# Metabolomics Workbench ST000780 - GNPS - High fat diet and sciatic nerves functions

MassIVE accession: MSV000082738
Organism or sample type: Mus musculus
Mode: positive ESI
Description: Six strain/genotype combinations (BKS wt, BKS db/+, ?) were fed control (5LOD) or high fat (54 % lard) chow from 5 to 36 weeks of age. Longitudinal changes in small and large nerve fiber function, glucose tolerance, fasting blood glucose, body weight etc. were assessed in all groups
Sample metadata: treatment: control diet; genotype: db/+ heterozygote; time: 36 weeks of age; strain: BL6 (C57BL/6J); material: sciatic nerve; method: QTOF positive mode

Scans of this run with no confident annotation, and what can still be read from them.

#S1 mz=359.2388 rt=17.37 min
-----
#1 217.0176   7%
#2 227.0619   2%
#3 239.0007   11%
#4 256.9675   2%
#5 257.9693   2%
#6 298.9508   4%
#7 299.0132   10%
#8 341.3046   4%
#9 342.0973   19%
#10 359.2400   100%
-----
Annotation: Tentative composition C17H36NaO6+. Another ion of the same compound would help confirm this.

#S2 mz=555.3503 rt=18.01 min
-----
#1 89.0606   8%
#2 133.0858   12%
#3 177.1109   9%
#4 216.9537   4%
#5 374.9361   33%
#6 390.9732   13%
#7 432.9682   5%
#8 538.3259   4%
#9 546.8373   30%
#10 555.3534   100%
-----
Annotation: Tentative composition C26H47N6O7+. The call may need more than this one scan.

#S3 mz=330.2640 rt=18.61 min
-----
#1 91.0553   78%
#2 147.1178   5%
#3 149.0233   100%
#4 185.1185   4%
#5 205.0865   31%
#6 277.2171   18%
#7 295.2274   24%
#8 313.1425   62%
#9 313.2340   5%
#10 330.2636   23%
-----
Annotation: Ion formula C18H36NO4+; adduct and structure open.

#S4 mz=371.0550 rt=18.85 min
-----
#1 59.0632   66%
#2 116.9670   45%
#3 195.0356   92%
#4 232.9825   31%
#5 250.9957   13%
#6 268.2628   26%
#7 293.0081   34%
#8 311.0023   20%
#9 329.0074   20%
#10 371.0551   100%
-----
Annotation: Neutral losses: C6H6 to 293.0081. No formula scored well. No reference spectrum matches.

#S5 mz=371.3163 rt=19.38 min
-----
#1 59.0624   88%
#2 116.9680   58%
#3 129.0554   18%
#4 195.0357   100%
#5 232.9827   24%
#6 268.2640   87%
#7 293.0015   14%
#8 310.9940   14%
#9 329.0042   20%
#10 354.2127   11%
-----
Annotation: Tentative composition C22H43O4+. The call may need more than this one scan. Much of the strong signal is not assigned to this ion.
